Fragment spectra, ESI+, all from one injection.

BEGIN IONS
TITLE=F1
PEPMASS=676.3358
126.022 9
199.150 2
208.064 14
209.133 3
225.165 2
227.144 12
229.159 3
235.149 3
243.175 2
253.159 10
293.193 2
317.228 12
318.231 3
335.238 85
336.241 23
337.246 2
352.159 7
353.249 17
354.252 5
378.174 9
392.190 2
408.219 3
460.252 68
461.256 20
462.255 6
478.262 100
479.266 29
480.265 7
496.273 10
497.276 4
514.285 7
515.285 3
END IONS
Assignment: Ion C32H54NO12S+, likely [M+H]+ of C32H53NO12S; structure open. Class: Steroids and steroid derivatives. tR 254 s.
Annotated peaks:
514.285 C26H44NO7S+
496.273 C26H42NO6S+
378.174 C20H28NO4S+
353.249 C24H33O2+
335.238 C24H31O+
317.228 C24H29+
253.159 C18H21O+
227.144 C16H19O+
208.064 C7H14NO4S+
126.022 C2H8NO3S+

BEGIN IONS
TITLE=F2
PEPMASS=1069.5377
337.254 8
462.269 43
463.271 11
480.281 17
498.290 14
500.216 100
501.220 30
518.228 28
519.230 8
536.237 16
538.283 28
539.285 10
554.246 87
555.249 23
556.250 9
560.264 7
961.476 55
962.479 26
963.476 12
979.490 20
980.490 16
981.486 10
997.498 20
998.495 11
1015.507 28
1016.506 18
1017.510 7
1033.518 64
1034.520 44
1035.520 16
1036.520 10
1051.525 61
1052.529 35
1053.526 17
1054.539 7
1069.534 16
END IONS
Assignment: Mass differences fit H2O to 1051.525, 2 H2O to 1033.518, 3 H2O to 1015.507. tR 273 s.

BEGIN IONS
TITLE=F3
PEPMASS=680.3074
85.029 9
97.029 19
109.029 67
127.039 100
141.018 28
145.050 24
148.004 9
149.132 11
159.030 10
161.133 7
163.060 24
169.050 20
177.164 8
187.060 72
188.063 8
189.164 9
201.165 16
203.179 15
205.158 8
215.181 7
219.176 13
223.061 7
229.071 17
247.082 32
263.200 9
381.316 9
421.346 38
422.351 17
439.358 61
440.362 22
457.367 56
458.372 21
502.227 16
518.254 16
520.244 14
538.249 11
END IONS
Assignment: Ion formula probably C32H51NNaO11S+. Another ion of the same compound would help confirm this. tR 261 s.
Annotated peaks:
538.249 C27H40NO8S+
247.082 C10H15O7+
229.071 C10H13O6+
223.061 C11H11O5+
219.176 C15H23O+
215.181 C16H23+
205.158 C14H21O+
203.179 C15H23+
201.165 C15H21+
189.164 C14H21+
187.060 C8H11O5+
177.164 C13H21+
169.050 C8H9O4+
163.060 C6H11O5+
161.133 C12H17+
159.030 C6H7O5+
149.132 C11H17+
145.050 C6H9O4+
141.018 C6H5O4+
127.039 C6H7O3+
109.029 C6H5O2+
97.029 C5H5O2+
85.029 C4H5O2+

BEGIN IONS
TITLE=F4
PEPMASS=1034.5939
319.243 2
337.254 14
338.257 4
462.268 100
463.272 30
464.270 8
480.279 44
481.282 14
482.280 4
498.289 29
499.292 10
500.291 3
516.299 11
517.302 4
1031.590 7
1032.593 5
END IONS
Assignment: Ion C46H92N5O16S2+, likely [2M+NH4]+ of C23H44N2O8S; structure open. Another ion of the same compound would help confirm this. tR 270 s.

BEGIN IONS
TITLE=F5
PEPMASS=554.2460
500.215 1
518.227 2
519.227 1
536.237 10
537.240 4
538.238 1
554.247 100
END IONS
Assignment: Mass differences fit H2O to 536.237, 2 H2O to 518.227, 3 H2O to 500.215. tR 269 s.

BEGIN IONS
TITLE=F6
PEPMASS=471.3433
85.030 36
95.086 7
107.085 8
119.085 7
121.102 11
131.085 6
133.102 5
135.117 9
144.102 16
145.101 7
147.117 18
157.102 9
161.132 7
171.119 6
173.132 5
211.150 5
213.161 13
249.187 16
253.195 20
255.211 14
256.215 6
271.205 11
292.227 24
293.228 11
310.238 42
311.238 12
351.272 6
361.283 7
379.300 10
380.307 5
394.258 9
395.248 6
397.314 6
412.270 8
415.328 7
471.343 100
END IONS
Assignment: Mass differences fit C3H9N to 412.270. Low-mass fragments fit 173.132 C13H17+, 161.132 C12H17+, 157.102 C12H13+, 147.117 C11H15+, 145.101 C11H13+, 144.102 C7H14NO2+, 135.117 C10H15+, 121.102 C9H13+, 107.085 C8H11+, 95.086 C7H11+. tR 274 s.

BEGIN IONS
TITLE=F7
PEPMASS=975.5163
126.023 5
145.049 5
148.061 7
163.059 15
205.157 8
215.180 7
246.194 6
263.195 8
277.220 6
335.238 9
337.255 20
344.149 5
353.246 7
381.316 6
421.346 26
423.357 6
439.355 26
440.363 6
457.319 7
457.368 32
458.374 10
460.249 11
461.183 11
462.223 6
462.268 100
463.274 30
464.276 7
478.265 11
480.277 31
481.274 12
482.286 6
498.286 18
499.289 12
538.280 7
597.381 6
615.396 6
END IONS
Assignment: Ion formula probably C48H79O20+. tR 264 s.

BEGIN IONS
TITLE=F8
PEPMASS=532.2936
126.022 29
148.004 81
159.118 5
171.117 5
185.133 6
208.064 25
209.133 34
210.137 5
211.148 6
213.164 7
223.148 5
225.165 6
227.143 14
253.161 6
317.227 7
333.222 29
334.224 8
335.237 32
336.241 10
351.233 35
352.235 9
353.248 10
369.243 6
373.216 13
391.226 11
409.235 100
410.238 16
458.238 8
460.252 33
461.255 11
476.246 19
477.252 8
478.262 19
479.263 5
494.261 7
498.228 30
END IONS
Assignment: Ion C26H46NO8S+, likely [M+H]+ of C26H45NO8S; structure open. Class: Steroids and steroid derivatives. tR 247 s.
Annotated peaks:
478.262 C26H40NO5S+ (loss of 3 H2O)
460.252 C26H38NO4S+ (loss of H8O4)
369.243 C24H33O3+
353.248 C24H33O2+
351.233 C24H31O2+
335.237 C24H31O+
333.222 C24H29O+
317.227 C24H29+
227.143 C16H19O+
225.165 C17H21+
223.148 C17H19+
213.164 C16H21+
211.148 C16H19+
209.133 C16H17+
208.064 C7H14NO4S+
185.133 C14H17+
171.117 C13H15+
159.118 C12H15+
126.022 C2H8NO3S+
Chance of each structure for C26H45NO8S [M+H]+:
CC(CCC(=O)NCCS(=O)(=O)O)C1CCC2C3C(O)CC4C(O)C(O)CCC4(C)C3CC(O)C12C, p=9%
CC(CCC(=O)NCCS(=O)(=O)O)C1CCC2(O)C3C(O)CC4CC(O)CC(O)C4(C)C3CCC12C, p=6%
CC(CCC(=O)NCCS(=O)(=O)O)C1CCC2C3C(O)C(O)C4CC(O)CCC4(C)C3CC(O)C12C (in silico), p=4%
none of these, p=81%

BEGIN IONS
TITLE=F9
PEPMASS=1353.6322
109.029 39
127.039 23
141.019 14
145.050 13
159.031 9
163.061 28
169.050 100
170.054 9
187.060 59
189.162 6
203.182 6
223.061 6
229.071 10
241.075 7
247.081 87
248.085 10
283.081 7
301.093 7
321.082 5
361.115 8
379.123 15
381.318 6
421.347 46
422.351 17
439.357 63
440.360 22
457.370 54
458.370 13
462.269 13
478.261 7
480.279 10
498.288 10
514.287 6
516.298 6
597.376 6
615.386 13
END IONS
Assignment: Ion C63H101O31+, likely [M+H]+ of C63H100O31; structure open. Class: Organooxygen compounds. tR 264 s.
Annotated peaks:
457.370 C30H49O3+
439.357 C30H47O2+
421.347 C30H45O+
381.318 C27H41O+
379.123 C15H23O11+
361.115 C15H21O10+
321.082 C12H17O10+
301.093 C13H17O8+
283.081 C13H15O7+
247.081 C10H15O7+
229.071 C10H13O6+
223.061 C11H11O5+
187.060 C8H11O5+
169.050 C8H9O4+
163.061 C6H11O5+
145.050 C6H9O4+
141.019 C6H5O4+
127.039 C6H7O3+
109.029 C6H5O2+
Chance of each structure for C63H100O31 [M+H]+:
CC(=O)OCC1OC(OC2C(O)COC(OC3C(O)C(C)(C)CC4C5=CCC6C7(C)CCC(OC8OC(C(=O)O)C(O)C(O)C8OC8OC(CO)C(O)C(O)C8OC8OC(CO)C(O)C(O)C8O)C(C)(CO)C7CCC6(C)C5(C)CCC43C)C2O)C(O)C(O)C1OC(C)=O (in silico), p=7%
CC(=O)OCC1OC(OC2C(O)COC(OC3C(O)C(C)(C)CC4C5=CCC6C7(C)CCC(OC8OC(C(=O)O)C(O)C(O)C8OC8OC(CO)C(O)C(O)C8OC8OC(CO)C(O)C(O)C8O)C(C)(CO)C7CCC6(C)C5(C)CCC43C)C2O)C(O)C(OC(C)=O)C1O (in silico), p=5%
none of these, p=88%

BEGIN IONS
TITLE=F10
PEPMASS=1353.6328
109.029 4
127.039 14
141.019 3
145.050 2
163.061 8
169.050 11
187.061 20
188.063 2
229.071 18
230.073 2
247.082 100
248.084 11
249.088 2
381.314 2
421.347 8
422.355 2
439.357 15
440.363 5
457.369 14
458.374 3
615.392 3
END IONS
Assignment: Ion formula probably C63H101O31+. tR 257 s.
Annotated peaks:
457.369 C30H49O3+
439.357 C30H47O2+
421.347 C30H45O+
247.082 C10H15O7+
229.071 C10H13O6+
187.061 C8H11O5+
169.050 C8H9O4+
163.061 C6H11O5+
127.039 C6H7O3+
109.029 C6H5O2+

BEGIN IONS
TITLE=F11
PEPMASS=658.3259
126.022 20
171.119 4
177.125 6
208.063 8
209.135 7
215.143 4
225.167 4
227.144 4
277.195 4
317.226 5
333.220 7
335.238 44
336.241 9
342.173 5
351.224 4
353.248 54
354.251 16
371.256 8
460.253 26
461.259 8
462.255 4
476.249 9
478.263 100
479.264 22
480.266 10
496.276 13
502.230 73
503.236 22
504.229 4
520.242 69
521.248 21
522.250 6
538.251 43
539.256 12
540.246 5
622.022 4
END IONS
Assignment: Ion C32H52NO11S+, likely [M+H]+ of C32H51NO11S; structure open. tR 261 s.
Annotated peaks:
478.263 C26H40NO5S+
461.259 C23H41O7S+
353.248 C24H33O2+
335.238 C24H31O+
317.226 C24H29+
215.143 C15H19O+
126.022 C2H8NO3S+
Chance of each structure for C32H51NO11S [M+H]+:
CC(CCC(=O)NCCS(=O)(=O)O)C1CCC2C3C(OC4OC(CO)C(O)C(O)C4O)CC4=CC(=O)CCC4(C)C3CCC12C (in silico), p=11%
CC(CCC(=O)NCCS(=O)(=O)O)C1CCC2C3CCC4=CC(=O)CCC4(C)C3CC(OC3OC(CO)C(O)C(O)C3O)C12C (in silico), p=5%
none of these, p=84%

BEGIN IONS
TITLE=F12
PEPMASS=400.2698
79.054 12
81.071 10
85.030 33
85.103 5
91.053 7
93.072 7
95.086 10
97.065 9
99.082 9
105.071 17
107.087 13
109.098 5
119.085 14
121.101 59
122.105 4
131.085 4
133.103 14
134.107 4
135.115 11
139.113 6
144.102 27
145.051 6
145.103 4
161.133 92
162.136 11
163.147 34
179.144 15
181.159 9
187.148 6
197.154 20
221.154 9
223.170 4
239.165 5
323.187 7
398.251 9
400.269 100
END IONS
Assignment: Ion C21H38NO6+, likely [M+H]+ of C21H37NO6; structure open. tR 249 s.
Annotated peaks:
400.269 C21H38NO6+ (precursor)
323.187 C18H27O5+ (loss of C3H11NO)
239.165 C14H23O3+
223.170 C14H23O2+
221.154 C14H21O2+
197.154 C12H21O2+
187.148 C14H19+
181.159 C12H21O+
179.144 C12H19O+
161.133 C12H17+
144.102 C7H14NO2+
121.101 C9H13+
107.087 C8H11+
105.071 C8H9+
97.065 C6H9O+
95.086 C7H11+
85.030 C4H5O2+
81.071 C6H9+
79.054 C6H7+

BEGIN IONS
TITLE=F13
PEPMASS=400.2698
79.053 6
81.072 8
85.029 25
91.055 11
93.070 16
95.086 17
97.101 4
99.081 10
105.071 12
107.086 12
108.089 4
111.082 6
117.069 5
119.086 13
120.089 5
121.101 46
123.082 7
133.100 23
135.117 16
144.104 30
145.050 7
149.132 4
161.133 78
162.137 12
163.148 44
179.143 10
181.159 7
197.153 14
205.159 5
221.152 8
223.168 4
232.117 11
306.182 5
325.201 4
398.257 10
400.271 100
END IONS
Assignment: Ion C21H38NO6+, likely [M+H]+ of C21H37NO6; structure open. tR 248 s.
Annotated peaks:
400.271 C21H38NO6+ (precursor)
325.201 C18H29O5+ (loss of C3H9NO)
232.117 C10H18NO5+
205.159 C14H21O+
181.159 C12H21O+
179.143 C12H19O+
163.148 C12H19+
161.133 C12H17+
149.132 C11H17+
145.050 C6H9O4+
135.117 C10H15+
123.082 C8H11O+
121.101 C9H13+
119.086 C9H11+
111.082 C7H11O+
107.086 C8H11+
105.071 C8H9+
99.081 C6H11O+
97.101 C7H13+
95.086 C7H11+
93.070 C7H9+
91.055 C7H7+
85.029 C4H5O2+

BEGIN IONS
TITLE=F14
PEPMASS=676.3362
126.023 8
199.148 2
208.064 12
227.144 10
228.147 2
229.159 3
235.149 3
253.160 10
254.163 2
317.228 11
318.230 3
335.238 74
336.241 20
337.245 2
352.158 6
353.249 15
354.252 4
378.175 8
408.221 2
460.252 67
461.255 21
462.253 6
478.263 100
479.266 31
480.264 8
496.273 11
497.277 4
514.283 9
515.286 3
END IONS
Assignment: Ion C32H54NO12S+, likely [M+H]+ of C32H53NO12S; structure open. Class: Steroids and steroid derivatives. tR 252 s.
Annotated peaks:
514.283 C26H44NO7S+
496.273 C26H42NO6S+
480.264 C22H42NO8S+
478.263 C26H40NO5S+
378.175 C20H28NO4S+
353.249 C24H33O2+
352.158 C18H26NO4S+
335.238 C24H31O+
317.228 C24H29+
253.160 C18H21O+
227.144 C16H19O+
208.064 C7H14NO4S+
126.023 C2H8NO3S+

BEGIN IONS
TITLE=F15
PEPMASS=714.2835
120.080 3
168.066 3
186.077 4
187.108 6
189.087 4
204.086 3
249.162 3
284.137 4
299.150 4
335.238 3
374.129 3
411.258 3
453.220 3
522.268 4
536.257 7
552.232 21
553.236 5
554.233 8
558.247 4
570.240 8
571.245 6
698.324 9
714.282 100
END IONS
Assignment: Mass differences fit C6H10O5 to 552.232. Low-mass fragments fit 168.066 C8H10NO3+, 120.080 C8H10N+. tR 254 s.

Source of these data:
Species: Acinonyx jubatus
Acquired on: maXis
Sample: treatment: original diet (Special Beef); method: C18 positive ESI maXis; material: feces; health: healthy
Project: SEED - Cheetah diet / liver necrosis study -- data with LC RT shift
Keywords: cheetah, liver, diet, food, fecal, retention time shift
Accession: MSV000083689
